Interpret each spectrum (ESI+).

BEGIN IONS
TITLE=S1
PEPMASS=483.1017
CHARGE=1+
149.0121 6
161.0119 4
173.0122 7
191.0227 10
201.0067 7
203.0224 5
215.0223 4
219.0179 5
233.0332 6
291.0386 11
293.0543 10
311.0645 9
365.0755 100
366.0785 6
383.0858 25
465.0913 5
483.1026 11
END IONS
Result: Reads as metal adduct ion. (p = 0.52). RT 22 s.

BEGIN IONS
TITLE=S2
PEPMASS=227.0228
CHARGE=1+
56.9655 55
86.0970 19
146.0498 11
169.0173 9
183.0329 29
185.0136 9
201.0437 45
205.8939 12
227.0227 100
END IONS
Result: Neutral losses: C2H2O to 185.0136, CO2 to 183.0329. RT 84 s.

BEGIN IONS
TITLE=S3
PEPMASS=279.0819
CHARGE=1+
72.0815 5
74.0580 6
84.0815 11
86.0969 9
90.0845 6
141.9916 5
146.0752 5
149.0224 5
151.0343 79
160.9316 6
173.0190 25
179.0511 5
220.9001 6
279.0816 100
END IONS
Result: By mass alone: 84.0815 C5H10N+, 72.0815 C4H10N+. RT 130 s.

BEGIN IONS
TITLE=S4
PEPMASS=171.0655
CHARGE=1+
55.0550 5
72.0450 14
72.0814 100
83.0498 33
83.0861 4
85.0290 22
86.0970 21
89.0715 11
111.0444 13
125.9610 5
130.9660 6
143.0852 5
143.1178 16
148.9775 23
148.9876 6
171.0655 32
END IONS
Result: Neutral losses: C2H4O2 to 111.0444. By mass alone: 111.0444 C6H7O2+, 89.0715 C3H9N2O+, 85.0290 C4H5O2+, 83.0498 C5H7O+. RT 138 s.

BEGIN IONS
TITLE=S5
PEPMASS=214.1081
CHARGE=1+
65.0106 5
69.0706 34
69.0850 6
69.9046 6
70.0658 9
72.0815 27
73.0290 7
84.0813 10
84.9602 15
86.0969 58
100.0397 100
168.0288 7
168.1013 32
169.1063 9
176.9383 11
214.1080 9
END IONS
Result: Likely formula C10H15NO4 ([M+H]+, ion C10H16NO4+). Likely class: Carboxylic acids and derivatives. (p = 0.83). RT 146 s.
Ranked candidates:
- 2-(2,5-dihydroxypyrrol-1-yl)-3-methylpentanoic acid, CCC(C)C(C(=O)O)n1c(O)ccc1O as [M+H]+ (0.09)
- 2-(3-carboxypropanoylamino)-3-methylpentanoic acid, CCC(C)C(NC(=O)CCC(=O)O)C(=O)O as [M+H-H2O]+ (0.06)
- something else (0.85)
Peaks:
- 214.1080: C10H16NO4+ precursor
- 168.1013: C9H14NO2+ loss of CH2O2
- 100.0397: C4H6NO2+
- 86.0969: C5H12N+
- 84.0813: C5H10N+
- 73.0290: C3H5O2+
- 72.0815: C4H10N+
- 70.0658: C4H8N+
- 69.0706: C5H9+

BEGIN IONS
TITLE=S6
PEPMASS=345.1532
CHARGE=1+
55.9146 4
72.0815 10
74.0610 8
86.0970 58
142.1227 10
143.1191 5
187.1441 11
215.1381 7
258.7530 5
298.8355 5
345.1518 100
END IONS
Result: By mass alone: 142.1227 C8H16NO+, 86.0970 C5H12N+, 72.0815 C4H10N+. RT 165 s.

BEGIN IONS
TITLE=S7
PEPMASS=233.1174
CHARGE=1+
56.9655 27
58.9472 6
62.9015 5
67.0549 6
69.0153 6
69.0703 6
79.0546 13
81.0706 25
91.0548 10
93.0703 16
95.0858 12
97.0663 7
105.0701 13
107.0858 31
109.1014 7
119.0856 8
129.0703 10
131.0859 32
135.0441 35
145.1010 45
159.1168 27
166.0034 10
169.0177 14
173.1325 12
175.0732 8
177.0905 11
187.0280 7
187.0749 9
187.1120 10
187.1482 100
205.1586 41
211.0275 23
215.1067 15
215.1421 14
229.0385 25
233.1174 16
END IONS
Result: Best ion formula, uncertain: C14H17O3+. (p = 0.89). RT 177 s.
Peaks:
- 233.1174: C14H17O3+ precursor
- 215.1067: C14H15O2+ loss of H2O
- 187.1120: C13H15O+ loss of CH2O2
- 187.0749: C12H11O2+ loss of C2H6O
- 177.0905: C11H13O2+ loss of C3H4O
- 159.1168: C12H15+ loss of C2H2O3
- 145.1010: C11H13+ loss of C3H4O3
- 135.0441: C8H7O2+ loss of C6H10O
- 131.0859: C10H11+
- 129.0703: C10H9+
- 119.0856: C9H11+
- 109.1014: C8H13+
- 107.0858: C8H11+
- 105.0701: C8H9+
- 95.0858: C7H11+
- 93.0703: C7H9+
- 91.0548: C7H7+
- 81.0706: C6H9+
- 79.0546: C6H7+
- 69.0703: C5H9+
- 67.0549: C5H7+

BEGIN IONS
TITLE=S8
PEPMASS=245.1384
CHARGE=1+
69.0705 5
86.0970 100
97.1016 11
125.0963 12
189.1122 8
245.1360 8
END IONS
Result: By mass alone: 125.0963 C8H13O+, 97.1016 C7H13+, 86.0970 C5H12N+, 69.0705 C5H9+. RT 180 s.

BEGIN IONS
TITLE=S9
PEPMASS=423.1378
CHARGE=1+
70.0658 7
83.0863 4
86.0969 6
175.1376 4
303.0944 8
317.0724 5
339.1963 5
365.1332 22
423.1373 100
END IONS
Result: By mass alone: 86.0969 C5H12N+, 83.0863 C6H11+, 70.0658 C4H8N+. RT 186 s.

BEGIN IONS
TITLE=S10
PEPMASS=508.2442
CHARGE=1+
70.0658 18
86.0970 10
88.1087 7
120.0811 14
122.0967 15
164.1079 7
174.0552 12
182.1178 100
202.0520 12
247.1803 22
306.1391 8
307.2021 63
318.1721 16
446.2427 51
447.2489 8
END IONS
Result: By mass alone: 122.0967 C8H12N+, 120.0811 C8H10N+, 86.0970 C5H12N+, 70.0658 C4H8N+. RT 197 s.

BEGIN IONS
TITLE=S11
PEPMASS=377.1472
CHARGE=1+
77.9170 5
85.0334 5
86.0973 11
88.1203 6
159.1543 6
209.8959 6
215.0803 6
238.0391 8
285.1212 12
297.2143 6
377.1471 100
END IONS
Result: Best ion formula, uncertain: C20H22N2NaO4+. RT 201 s.

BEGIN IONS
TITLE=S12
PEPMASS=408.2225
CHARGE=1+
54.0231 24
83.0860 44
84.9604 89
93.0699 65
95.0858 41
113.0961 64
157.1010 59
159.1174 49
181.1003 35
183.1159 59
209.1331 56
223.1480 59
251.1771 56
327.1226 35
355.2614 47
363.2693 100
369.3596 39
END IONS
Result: By mass alone: 159.1174 C12H15+, 157.1010 C12H13+, 113.0961 C7H13O+, 95.0858 C7H11+, 93.0699 C7H9+, 83.0860 C6H11+. RT 209 s.

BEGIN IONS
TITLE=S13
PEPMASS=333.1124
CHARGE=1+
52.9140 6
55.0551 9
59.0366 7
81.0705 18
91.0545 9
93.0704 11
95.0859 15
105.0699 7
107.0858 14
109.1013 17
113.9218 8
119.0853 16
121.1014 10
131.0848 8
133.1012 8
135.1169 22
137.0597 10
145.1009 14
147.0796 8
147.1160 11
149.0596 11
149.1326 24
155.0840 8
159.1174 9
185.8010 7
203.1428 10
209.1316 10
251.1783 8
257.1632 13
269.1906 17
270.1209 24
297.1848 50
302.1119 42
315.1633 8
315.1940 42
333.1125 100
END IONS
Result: By mass alone: 159.1174 C12H15+, 149.1326 C11H17+, 145.1009 C11H13+, 135.1169 C10H15+, 133.1012 C10H13+, 121.1014 C9H13+, 119.0853 C9H11+, 109.1013 C8H13+, 107.0858 C8H11+, 105.0699 C8H9+, 95.0859 C7H11+, 93.0704 C7H9+, 91.0545 C7H7+, 81.0705 C6H9+. RT 232 s.

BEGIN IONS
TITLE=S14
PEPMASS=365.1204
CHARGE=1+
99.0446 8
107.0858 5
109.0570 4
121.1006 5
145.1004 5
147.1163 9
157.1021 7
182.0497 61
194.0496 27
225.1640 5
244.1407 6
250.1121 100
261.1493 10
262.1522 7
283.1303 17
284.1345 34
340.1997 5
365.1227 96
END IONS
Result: By mass alone: 107.0858 C8H11+, 99.0446 C5H7O2+. RT 266 s.

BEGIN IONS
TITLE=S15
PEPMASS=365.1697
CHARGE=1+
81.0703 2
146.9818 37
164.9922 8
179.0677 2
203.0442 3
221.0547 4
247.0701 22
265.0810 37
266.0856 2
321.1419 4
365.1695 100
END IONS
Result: [M+Na]+ of C14H31O7P, probably bis(2-butoxyethyl) 2-hydroxyethyl phosphate, CCCCOCCOP(=O)(OCCO)OCCOCCCC. Likely class: Organic phosphoric acids and derivatives. (p = 0.74). RT 284 s.
Ranked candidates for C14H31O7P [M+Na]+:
- bis(2-butoxyethyl) 2-hydroxyethyl phosphate, CCCCOCCOP(=O)(OCCO)OCCOCCCC (0.74)
- something else (0.26)
Peaks:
- 365.1695: C14H31NaO7P+ precursor
- 265.0810: C8H19NaO6P+
- 247.0701: C8H17NaO5P+
- 221.0547: C6H15NaO5P+
- 203.0442: C6H13NaO4P+
- 164.9922: C2H7NaO5P+
- 146.9818: C2H5NaO4P+
- 81.0703: C6H9+

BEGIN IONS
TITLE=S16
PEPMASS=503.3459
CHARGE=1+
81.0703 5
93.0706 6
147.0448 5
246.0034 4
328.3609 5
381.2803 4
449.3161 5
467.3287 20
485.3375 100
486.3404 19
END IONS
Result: Neutral losses: H2O to 485.3375. By mass alone: 93.0706 C7H9+. Formula candidates: C29H47N2O5+ (67% of fragment height). RT 287 s.

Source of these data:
Organism: Rattus norvegicus
MS platform: Q Exactive
Preparation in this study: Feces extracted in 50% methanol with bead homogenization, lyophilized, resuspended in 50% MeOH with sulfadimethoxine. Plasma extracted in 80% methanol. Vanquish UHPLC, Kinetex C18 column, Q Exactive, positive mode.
Sleep: sleep deprivation
Material: feces
Extract: methanol-water methanol-water (1:1)
Method: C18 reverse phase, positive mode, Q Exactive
Time: time point 3
Latitude and longitude as deposited: 42.06 N, 87.67 W
Treatment: prebiotic diet (GOS and polydextrose)
Strain: Sprague Dawley
Data set: ONR Primary - Stool and Plasma
Tags: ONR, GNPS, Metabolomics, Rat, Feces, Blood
